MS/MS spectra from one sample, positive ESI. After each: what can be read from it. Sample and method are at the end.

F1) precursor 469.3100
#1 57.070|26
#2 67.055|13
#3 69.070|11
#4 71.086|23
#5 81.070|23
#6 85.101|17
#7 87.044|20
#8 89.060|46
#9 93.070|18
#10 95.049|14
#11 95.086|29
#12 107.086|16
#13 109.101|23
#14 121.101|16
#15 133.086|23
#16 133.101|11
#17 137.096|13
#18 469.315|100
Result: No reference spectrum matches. No confident formula. Low-mass fragments fit 137.096 C9H13O+, 109.101 C8H13+, 107.086 C8H11+, 95.086 C7H11+, 95.049 C6H7O+, 93.070 C7H9+, 89.060 C4H9O2+, 87.044 C4H7O2+, 85.101 C6H13+, 81.070 C6H9+, 71.086 C5H11+, 69.070 C5H9+, 67.055 C5H7+, 57.070 C4H9+. Possible markers: 89.060 (polyethylene glycol unit). Observed at 4.8 min.

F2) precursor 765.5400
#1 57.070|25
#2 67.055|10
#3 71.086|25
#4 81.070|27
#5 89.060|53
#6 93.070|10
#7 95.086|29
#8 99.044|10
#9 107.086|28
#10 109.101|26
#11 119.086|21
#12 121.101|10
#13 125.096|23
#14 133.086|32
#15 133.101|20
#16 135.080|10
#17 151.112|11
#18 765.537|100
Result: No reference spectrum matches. No confident formula. Low-mass fragments fit 119.086 C9H11+, 109.101 C8H13+, 107.086 C8H11+, 99.044 C5H7O2+, 95.086 C7H11+, 93.070 C7H9+, 89.060 C4H9O2+, 81.070 C6H9+, 71.086 C5H11+, 67.055 C5H7+, 57.070 C4H9+. Possible markers: 89.060 (polyethylene glycol unit). Observed at 4.8 min.

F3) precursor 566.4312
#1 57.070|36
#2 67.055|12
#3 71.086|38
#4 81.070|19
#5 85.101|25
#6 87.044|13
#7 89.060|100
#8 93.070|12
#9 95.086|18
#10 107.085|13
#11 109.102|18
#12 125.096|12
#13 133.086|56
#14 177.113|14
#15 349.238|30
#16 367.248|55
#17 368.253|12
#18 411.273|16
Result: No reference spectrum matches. No confident formula. Low-mass fragments fit 109.102 C8H13+, 107.085 C8H11+, 95.086 C7H11+, 93.070 C7H9+, 89.060 C4H9O2+, 87.044 C4H7O2+, 85.101 C6H13+, 81.070 C6H9+, 71.086 C5H11+, 67.055 C5H7+, 57.070 C4H9+. Possible markers: 89.060 (polyethylene glycol unit). Observed at 4.8 min.

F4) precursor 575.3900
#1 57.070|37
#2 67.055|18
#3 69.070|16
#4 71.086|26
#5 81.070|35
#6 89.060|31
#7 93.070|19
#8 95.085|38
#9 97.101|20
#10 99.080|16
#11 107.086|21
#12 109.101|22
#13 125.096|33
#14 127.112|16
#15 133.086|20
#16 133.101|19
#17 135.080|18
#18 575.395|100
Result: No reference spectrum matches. Candidate ion formulas, none certain: C29H55N2O9+, score 0.32. Low-mass fragments fit 127.112 C8H15O+, 109.101 C8H13+, 107.086 C8H11+, 97.101 C7H13+, 95.085 C7H11+, 93.070 C7H9+, 89.060 C4H9O2+, 81.070 C6H9+, 71.086 C5H11+, 69.070 C5H9+, 67.055 C5H7+, 57.070 C4H9+. Possible markers: 89.060 (polyethylene glycol unit). Observed at 4.9 min.

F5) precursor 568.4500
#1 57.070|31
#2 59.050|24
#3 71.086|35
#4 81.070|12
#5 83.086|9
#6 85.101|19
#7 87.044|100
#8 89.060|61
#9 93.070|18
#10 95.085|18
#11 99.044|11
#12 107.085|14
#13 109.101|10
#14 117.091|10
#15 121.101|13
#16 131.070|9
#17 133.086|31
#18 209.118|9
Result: Best ion formula, uncertain: C30H63O9+. The selected precursor is its M+1 isotope peak. Observed at 5.0 min.

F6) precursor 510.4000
#1 57.070|41 "C4H9+"
#2 71.086|42 "C5H11+"
#3 73.029|30 "C3H5O2+"
#4 81.070|17 "C6H9+"
#5 85.065|14 "C5H9O+"
#6 85.101|30 "C6H13+"
#7 89.060|100 "C4H9O2+"
#8 93.070|14 "C7H9+"
#9 95.086|19 "C7H11+"
#10 99.044|20 "C5H7O2+"
#11 107.086|17 "C8H11+"
#12 109.101|22 "C8H13+"
#13 127.112|14 "C8H15O+"
#14 133.086|62
#15 133.101|19
#16 177.112|17 "C8H17O4+"
#17 193.122|14 "C12H17O2+"
#18 283.175|25 "C12H27O7+"
Result: C26H56NO8+; most likely C26H52O8 as [M+NH4]+. No structure assigned. Observed at 5.0 min.
Chance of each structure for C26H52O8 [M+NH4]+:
  CCCCCCCCCCCCCC(=O)OCCOCCOCCOCCOCCOCCO (0.35)
  CCCCCCCCCCCCCOCCOCCOCCOCCOCCOCCC(=O)O (0.06)
  not listed (0.59)

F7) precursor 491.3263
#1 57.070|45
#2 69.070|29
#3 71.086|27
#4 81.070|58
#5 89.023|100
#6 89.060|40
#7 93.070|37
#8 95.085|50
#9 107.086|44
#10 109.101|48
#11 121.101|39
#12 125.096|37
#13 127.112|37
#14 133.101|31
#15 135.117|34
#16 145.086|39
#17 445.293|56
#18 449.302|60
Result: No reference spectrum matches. No confident formula. Low-mass fragments fit 145.086 C7H13O3+, 135.117 C10H15+, 109.101 C8H13+, 107.086 C8H11+, 95.085 C7H11+, 93.070 C7H9+, 89.060 C4H9O2+, 89.023 C3H5O3+, 81.070 C6H9+, 71.086 C5H11+, 69.070 C5H9+, 57.070 C4H9+. Possible markers: 89.060 (polyethylene glycol unit). Observed at 5.0 min.

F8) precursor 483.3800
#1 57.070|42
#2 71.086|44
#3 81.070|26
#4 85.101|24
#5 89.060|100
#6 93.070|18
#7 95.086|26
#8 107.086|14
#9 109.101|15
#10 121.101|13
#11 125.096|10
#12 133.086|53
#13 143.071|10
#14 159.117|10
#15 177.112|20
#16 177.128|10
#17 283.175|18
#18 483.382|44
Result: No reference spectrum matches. No confident formula. Low-mass fragments fit 159.117 C12H15+, 143.071 C7H11O3+, 109.101 C8H13+, 107.086 C8H11+, 95.086 C7H11+, 93.070 C7H9+, 89.060 C4H9O2+, 85.101 C6H13+, 81.070 C6H9+, 71.086 C5H11+, 57.070 C4H9+. Possible markers: 89.060 (polyethylene glycol unit). Observed at 5.0 min.

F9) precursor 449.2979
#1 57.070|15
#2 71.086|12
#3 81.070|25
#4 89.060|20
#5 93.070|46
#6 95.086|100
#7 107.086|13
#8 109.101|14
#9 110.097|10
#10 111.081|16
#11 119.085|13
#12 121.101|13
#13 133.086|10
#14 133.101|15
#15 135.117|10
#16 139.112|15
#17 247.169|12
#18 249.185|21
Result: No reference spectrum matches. No confident formula. Low-mass fragments fit 135.117 C10H15+, 119.085 C9H11+, 111.081 C7H11O+, 110.097 C7H12N+, 109.101 C8H13+, 107.086 C8H11+, 95.086 C7H11+, 93.070 C7H9+, 89.060 C4H9O2+, 81.070 C6H9+, 71.086 C5H11+, 57.070 C4H9+. Possible markers: 89.060 (polyethylene glycol unit). Observed at 5.0 min.

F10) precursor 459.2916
#1 57.070|17 "C4H9+"
#2 69.070|16 "C5H9+"
#3 81.070|22 "C6H9+"
#4 95.085|32 "C7H11+"
#5 107.085|21 "C8H11+"
#6 109.101|23 "C8H13+"
#7 119.086|14 "C9H11+"
#8 121.101|17
#9 123.117|15 "C9H15+"
#10 125.096|13
#11 127.039|38 "C6H7O3+"
#12 133.101|15
#13 135.117|14 "C10H15+"
#14 199.024|100 "C8H7O6+"
#15 217.034|31 "C8H9O7+"
#16 423.320|14
#17 441.333|35
#18 442.340|14
Result: C24H43O8+; most likely C24H42O8 as [M+H]+. No structure assigned. Observed at 5.1 min.
Chance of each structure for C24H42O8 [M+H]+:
  tetrabutyl butane-1,2,3,4-tetracarboxylate, CCCCOC(=O)CC(C(=O)OCCCC)C(CC(=O)OCCCC)C(=O)OCCCC (0.05)
  tetrakis(2-methylpropyl) butane-1,2,3,4-tetracarboxylate, CC(C)COC(=O)CC(C(=O)OCC(C)C)C(CC(=O)OCC(C)C)C(=O)OCC(C)C (0.05)
  not listed (0.90)

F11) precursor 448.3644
#1 57.070|52 "C4H9+"
#2 69.070|31 "C5H9+"
#3 71.086|57 "C5H11+"
#4 81.070|58 "C6H9+"
#5 85.065|31 "C5H9O+"
#6 85.101|36 "C6H13+"
#7 89.060|88
#8 93.070|61 "C7H9+"
#9 95.086|100 "C7H11+"
#10 107.085|41 "C8H11+"
#11 109.102|40 "C8H13+"
#12 119.086|26 "C9H11+"
#13 121.101|35
#14 125.096|28
#15 133.086|33
#16 133.101|33
#17 135.116|30 "C10H15+"
#18 151.112|29 "C10H15O+"
Result: Best ion formula, uncertain: C24H50NO6+. Another ion of the same compound would help confirm this. Observed at 5.1 min.

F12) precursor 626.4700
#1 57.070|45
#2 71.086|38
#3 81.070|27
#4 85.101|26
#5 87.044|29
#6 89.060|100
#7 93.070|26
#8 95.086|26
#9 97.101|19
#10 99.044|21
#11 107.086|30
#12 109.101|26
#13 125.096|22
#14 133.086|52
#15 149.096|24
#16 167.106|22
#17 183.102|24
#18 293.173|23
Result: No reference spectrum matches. No confident formula. Low-mass fragments fit 109.101 C8H13+, 107.086 C8H11+, 99.044 C5H7O2+, 97.101 C7H13+, 95.086 C7H11+, 93.070 C7H9+, 89.060 C4H9O2+, 87.044 C4H7O2+, 85.101 C6H13+, 81.070 C6H9+, 71.086 C5H11+, 57.070 C4H9+. Possible markers: 89.060 (polyethylene glycol unit). Observed at 5.1 min.

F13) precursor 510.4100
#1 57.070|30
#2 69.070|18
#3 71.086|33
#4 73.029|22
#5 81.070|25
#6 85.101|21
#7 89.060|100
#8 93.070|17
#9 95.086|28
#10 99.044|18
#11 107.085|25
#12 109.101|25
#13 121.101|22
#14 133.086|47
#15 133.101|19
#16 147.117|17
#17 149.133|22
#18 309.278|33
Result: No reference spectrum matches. No confident formula. Low-mass fragments fit 149.133 C11H17+, 147.117 C11H15+, 109.101 C8H13+, 107.085 C8H11+, 95.086 C7H11+, 93.070 C7H9+, 89.060 C4H9O2+, 85.101 C6H13+, 81.070 C6H9+, 73.029 C3H5O2+, 71.086 C5H11+, 69.070 C5H9+, 57.070 C4H9+. Possible markers: 89.060 (polyethylene glycol unit). Observed at 5.1 min.

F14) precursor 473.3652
#1 69.070|44 "C5H9+"
#2 71.086|37 "C5H11+"
#3 81.070|89 "C6H9+"
#4 93.070|67 "C7H9+"
#5 95.049|87 "C6H7O+"
#6 95.085|86 "C7H11+"
#7 99.080|36 "C6H11O+"
#8 107.085|73 "C8H11+"
#9 109.101|90 "C8H13+"
#10 111.080|100 "C7H11O+"
#11 121.101|74
#12 125.096|40
#13 127.075|46 "C7H11O2+"
#14 133.101|48
#15 135.117|43 "C10H15+"
#16 147.117|37 "C11H15+"
#17 149.132|51 "C11H17+"
#18 321.239|41
Result: Best ion formula, uncertain: C30H49O4+. Another ion of the same compound would help confirm this. Observed at 5.2 min.

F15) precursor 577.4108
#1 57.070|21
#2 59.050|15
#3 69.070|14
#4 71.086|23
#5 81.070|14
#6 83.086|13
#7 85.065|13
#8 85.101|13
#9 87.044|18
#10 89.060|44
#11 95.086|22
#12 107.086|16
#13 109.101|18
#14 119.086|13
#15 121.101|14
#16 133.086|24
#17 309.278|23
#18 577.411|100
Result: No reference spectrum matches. Candidate ion formulas, none certain: C34H57O7+, score 0.62. The first would be C34H56O7 as [M+H]+. Under C34H57O7+: assigned ions: 309.278 C20H37O2+, 119.086 C9H11+, 109.101 C8H13+, 107.086 C8H11+, 95.086 C7H11+, 87.044 C4H7O2+, 85.101 C6H13+, 85.065 C5H9O+, 83.086 C6H11+, 81.070 C6H9+, 71.086 C5H11+, 69.070 C5H9+, 59.050 C3H7O+, 57.070 C4H9+. Observed at 5.2 min.

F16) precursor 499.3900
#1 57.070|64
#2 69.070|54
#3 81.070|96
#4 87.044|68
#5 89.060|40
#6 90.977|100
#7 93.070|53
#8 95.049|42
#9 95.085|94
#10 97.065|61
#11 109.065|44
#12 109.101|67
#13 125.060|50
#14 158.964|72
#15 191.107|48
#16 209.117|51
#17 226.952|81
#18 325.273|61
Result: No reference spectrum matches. No confident formula. Low-mass fragments fit 125.060 C7H9O2+, 109.101 C8H13+, 109.065 C7H9O+, 95.085 C7H11+, 95.049 C6H7O+, 93.070 C7H9+, 89.060 C4H9O2+, 87.044 C4H7O2+, 81.070 C6H9+, 69.070 C5H9+, 57.070 C4H9+. Possible markers: 89.060 (polyethylene glycol unit). Observed at 5.2 min.

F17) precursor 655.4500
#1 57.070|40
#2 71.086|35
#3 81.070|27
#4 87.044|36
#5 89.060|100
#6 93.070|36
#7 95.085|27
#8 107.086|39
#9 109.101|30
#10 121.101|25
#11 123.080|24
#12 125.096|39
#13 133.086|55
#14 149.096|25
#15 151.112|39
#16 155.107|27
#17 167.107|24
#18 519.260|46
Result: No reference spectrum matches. No confident formula. Low-mass fragments fit 155.107 C9H15O2+, 151.112 C10H15O+, 109.101 C8H13+, 107.086 C8H11+, 95.085 C7H11+, 93.070 C7H9+, 89.060 C4H9O2+, 87.044 C4H7O2+, 81.070 C6H9+, 71.086 C5H11+, 57.070 C4H9+. Possible markers: 89.060 (polyethylene glycol unit). Observed at 5.2 min.

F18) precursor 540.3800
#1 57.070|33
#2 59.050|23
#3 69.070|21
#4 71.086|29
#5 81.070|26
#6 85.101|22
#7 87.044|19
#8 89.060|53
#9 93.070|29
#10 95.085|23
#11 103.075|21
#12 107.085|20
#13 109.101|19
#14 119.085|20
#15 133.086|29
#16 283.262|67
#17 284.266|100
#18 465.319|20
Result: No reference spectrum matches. No confident formula. Low-mass fragments fit 119.085 C9H11+, 109.101 C8H13+, 107.085 C8H11+, 103.075 C5H11O2+, 95.085 C7H11+, 93.070 C7H9+, 89.060 C4H9O2+, 87.044 C4H7O2+, 85.101 C6H13+, 81.070 C6H9+, 71.086 C5H11+, 69.070 C5H9+, 59.050 C3H7O+, 57.070 C4H9+. Possible markers: 89.060 (polyethylene glycol unit). Observed at 5.2 min.

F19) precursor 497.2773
#1 57.070|35 "C4H9+"
#2 59.050|29 "C3H7O+"
#3 71.086|34 "C5H11+"
#4 81.070|28 "C6H9+"
#5 85.101|20 "C6H13+"
#6 87.044|19
#7 89.060|50
#8 90.977|32
#9 93.070|33 "C7H9+"
#10 95.085|27 "C7H11+"
#11 103.075|25
#12 107.086|21 "C8H11+"
#13 109.101|24 "C8H13+"
#14 133.086|28
#15 158.964|28
#16 226.952|36
#17 441.217|21 "C24H35NaO4P+ (C4H8 lost)"
#18 497.279|100 "C28H43NaO4P+ (precursor)"
Result: Best ion formula, uncertain: C28H43NaO4P+. Another ion of the same compound would help confirm this. Observed at 5.2 min.

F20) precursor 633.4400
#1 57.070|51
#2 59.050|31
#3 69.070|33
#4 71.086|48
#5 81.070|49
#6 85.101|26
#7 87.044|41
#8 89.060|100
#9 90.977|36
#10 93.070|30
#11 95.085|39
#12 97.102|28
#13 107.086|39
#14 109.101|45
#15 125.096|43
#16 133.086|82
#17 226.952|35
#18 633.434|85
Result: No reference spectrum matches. No confident formula. Low-mass fragments fit 109.101 C8H13+, 107.086 C8H11+, 97.102 C7H13+, 95.085 C7H11+, 93.070 C7H9+, 89.060 C4H9O2+, 87.044 C4H7O2+, 85.101 C6H13+, 81.070 C6H9+, 71.086 C5H11+, 69.070 C5H9+, 59.050 C3H7O+, 57.070 C4H9+. Possible markers: 89.060 (polyethylene glycol unit). Observed at 5.2 min.

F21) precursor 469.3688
#1 57.070|35 "C4H9+"
#2 69.070|11 "C5H9+"
#3 71.086|30 "C5H11+"
#4 73.029|14 "C3H5O2+"
#5 81.070|14 "C6H9+"
#6 85.101|16 "C6H13+"
#7 87.044|11 "C4H7O2+"
#8 89.060|100
#9 93.070|10 "C7H9+"
#10 95.049|53 "C6H7O+"
#11 95.086|19 "C7H11+"
#12 97.101|9 "C7H13+"
#13 109.065|9 "C7H9O+"
#14 109.101|9 "C8H13+"
#15 111.080|11 "C7H11O+"
#16 133.086|56
#17 153.091|11 "C9H13O2+"
#18 177.113|19
Result: Best ion formula, uncertain: C31H49O3+. Another ion of the same compound would help confirm this. Observed at 5.3 min.

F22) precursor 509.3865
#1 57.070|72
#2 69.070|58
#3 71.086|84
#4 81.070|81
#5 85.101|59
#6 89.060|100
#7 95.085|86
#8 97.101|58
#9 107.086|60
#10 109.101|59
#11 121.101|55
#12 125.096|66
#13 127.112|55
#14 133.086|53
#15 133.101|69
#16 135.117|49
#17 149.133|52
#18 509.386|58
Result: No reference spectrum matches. Candidate ion formulas, none certain: C27H57O6S+, score 0.24. Low-mass fragments fit 149.133 C11H17+, 135.117 C10H15+, 109.101 C8H13+, 107.086 C8H11+, 97.101 C7H13+, 95.085 C7H11+, 89.060 C4H9O2+, 85.101 C6H13+, 81.070 C6H9+, 71.086 C5H11+, 69.070 C5H9+, 57.070 C4H9+. Possible markers: 89.060 (polyethylene glycol unit). Observed at 5.3 min.

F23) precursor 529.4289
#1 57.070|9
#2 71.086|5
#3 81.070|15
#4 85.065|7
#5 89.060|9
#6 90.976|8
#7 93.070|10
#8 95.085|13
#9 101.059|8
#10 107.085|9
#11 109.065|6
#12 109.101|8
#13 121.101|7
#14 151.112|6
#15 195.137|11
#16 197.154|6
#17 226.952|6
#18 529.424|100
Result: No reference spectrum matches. No confident formula. Low-mass fragments fit 151.112 C10H15O+, 109.101 C8H13+, 109.065 C7H9O+, 107.085 C8H11+, 95.085 C7H11+, 93.070 C7H9+, 89.060 C4H9O2+, 85.065 C5H9O+, 81.070 C6H9+, 71.086 C5H11+, 57.070 C4H9+. Possible markers: 89.060 (polyethylene glycol unit). Observed at 5.3 min.

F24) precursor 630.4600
#1 57.070|22 "C4H9+"
#2 59.050|20 "C3H7O+"
#3 71.086|30 "C5H11+"
#4 81.070|23 "C6H9+"
#5 85.101|14 "C6H13+"
#6 87.044|14 "C4H7O2+"
#7 89.060|30
#8 93.070|8 "C7H9+"
#9 95.086|7 "C7H11+"
#10 105.034|6 "C7H5O+"
#11 109.065|6 "C7H9O+"
#12 109.101|7 "C8H13+"
#13 125.096|6
#14 133.086|23
#15 135.080|6
#16 149.060|100 "C9H9O2+"
#17 149.096|6
#18 317.173|15
Result: C34H64NO9+; most likely C34H60O9 as [M+NH4]+. No structure assigned. This scan alone may not settle the call. Observed at 5.3 min.
Chance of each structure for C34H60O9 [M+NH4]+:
  CCCCCCCCCCCCCOCCOCCOCCOCCOCCOCCOCCOC(=O)c1ccccc1 (0.40)
  not listed (0.60)

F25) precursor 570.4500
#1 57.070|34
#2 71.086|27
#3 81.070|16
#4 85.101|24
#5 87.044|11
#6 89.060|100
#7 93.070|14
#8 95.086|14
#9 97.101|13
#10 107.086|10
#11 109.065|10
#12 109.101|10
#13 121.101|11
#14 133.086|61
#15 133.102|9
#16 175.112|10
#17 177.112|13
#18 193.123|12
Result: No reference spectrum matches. No confident formula. Low-mass fragments fit 109.101 C8H13+, 109.065 C7H9O+, 107.086 C8H11+, 97.101 C7H13+, 95.086 C7H11+, 93.070 C7H9+, 89.060 C4H9O2+, 87.044 C4H7O2+, 85.101 C6H13+, 81.070 C6H9+, 71.086 C5H11+, 57.070 C4H9+. Possible markers: 89.060 (polyethylene glycol unit). Observed at 5.4 min.

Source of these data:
Sample origin: Homo sapiens
Instrument: Q Exactive
Study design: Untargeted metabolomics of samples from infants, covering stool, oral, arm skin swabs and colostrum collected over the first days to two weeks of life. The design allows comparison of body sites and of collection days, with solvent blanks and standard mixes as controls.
Time: day 5
Extract: ethanol-water (9:1)
Material: oral cavity swab
Method: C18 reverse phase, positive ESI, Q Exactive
